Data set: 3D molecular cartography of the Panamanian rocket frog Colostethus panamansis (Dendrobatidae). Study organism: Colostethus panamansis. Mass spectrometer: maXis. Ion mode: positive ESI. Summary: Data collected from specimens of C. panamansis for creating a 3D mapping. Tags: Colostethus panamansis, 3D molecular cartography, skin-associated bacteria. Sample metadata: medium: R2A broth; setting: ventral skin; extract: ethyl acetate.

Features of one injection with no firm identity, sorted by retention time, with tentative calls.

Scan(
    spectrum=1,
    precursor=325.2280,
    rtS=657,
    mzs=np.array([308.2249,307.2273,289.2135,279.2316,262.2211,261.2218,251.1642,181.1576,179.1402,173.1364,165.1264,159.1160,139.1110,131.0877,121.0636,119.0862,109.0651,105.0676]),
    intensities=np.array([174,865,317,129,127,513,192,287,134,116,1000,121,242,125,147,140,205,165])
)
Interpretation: Unknown.

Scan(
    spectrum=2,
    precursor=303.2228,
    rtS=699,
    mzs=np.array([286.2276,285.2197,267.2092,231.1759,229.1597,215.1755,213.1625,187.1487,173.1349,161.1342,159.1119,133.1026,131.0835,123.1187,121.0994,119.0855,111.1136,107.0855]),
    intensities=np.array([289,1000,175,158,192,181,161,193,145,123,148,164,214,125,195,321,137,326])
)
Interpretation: By mass alone: 123.1187 C9H15+.

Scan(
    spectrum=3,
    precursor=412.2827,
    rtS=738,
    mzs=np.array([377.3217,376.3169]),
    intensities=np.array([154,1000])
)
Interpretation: Tentative composition C24H39NNaO3+. Another ion of the same compound would help confirm this. Much of the strong signal is not assigned to this ion.

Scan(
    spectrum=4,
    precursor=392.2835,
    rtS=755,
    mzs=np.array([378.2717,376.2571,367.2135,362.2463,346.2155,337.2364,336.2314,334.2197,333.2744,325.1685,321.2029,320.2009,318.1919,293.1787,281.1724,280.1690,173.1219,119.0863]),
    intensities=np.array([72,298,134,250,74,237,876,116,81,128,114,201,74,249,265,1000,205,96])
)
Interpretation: Tentative formulas, best first: C23H38NO4+ (75% of fragment height).

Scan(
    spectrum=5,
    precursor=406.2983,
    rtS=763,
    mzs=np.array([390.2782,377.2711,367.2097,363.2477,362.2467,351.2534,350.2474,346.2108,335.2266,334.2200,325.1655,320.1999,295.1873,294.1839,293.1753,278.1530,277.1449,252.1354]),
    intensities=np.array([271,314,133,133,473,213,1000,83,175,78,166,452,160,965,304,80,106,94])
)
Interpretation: Tentative formulas, best first: C24H40NO4+ (85% of fragment height).

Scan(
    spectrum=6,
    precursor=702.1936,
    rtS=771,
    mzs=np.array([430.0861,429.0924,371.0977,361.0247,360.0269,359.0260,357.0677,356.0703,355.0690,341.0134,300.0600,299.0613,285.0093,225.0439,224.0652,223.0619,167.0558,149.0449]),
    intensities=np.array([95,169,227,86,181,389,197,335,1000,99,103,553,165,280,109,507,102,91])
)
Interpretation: Reads as siloxane background ion.

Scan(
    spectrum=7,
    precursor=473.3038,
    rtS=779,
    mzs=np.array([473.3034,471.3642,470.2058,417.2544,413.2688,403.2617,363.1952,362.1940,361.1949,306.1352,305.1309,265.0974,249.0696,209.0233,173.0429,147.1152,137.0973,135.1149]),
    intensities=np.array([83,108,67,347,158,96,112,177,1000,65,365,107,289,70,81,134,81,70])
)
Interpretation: Tentative formulas, best first: C24H45N2O5S+ (82% of fragment height).

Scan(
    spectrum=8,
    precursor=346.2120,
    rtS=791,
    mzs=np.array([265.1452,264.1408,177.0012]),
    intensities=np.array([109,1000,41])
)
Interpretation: Tentative formulas, best first: C19H28N3O3+ (71% of fragment height).

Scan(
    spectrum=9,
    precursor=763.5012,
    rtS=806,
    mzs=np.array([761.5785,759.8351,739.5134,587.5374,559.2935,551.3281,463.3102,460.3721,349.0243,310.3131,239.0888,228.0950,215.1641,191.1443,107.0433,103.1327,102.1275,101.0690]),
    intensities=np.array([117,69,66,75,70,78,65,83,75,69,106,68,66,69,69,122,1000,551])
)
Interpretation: By mass alone: 102.1275 C6H16N+, 101.0690 C4H9N2O+.

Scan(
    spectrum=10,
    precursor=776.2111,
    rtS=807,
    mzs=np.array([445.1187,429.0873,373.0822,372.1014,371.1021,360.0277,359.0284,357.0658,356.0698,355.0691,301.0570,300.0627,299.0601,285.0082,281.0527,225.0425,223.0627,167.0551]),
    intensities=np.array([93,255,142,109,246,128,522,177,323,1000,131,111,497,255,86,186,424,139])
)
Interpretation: Reads as siloxane background ion.

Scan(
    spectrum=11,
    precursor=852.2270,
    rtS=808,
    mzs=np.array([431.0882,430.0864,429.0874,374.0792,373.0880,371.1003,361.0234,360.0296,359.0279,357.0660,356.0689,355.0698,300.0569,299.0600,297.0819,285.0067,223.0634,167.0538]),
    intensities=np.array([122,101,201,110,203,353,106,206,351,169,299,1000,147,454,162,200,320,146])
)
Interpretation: Reads as siloxane background ion.

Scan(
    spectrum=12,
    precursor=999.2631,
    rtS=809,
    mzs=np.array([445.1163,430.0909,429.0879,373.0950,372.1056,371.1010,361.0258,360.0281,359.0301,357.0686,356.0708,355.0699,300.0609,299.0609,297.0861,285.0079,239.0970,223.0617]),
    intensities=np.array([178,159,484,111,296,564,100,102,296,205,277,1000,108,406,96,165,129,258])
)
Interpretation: Reads as siloxane background ion.

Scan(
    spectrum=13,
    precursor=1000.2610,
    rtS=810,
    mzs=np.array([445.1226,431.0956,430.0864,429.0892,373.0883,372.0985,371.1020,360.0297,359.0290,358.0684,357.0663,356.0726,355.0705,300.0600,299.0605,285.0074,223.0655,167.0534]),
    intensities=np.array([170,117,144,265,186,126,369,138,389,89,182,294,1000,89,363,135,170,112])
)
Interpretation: Reads as siloxane background ion.

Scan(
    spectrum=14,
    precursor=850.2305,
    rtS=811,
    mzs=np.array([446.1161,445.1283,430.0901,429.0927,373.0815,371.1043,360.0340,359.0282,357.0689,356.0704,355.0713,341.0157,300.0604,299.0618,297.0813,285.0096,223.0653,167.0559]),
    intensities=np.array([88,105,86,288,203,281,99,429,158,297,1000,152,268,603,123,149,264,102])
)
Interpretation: Reads as siloxane background ion.

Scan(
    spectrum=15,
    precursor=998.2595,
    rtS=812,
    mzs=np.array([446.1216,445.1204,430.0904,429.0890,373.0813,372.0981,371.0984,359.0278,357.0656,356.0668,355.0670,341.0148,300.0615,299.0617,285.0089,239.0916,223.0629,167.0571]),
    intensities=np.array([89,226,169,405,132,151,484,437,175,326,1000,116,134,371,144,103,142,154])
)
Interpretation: Reads as siloxane background ion.
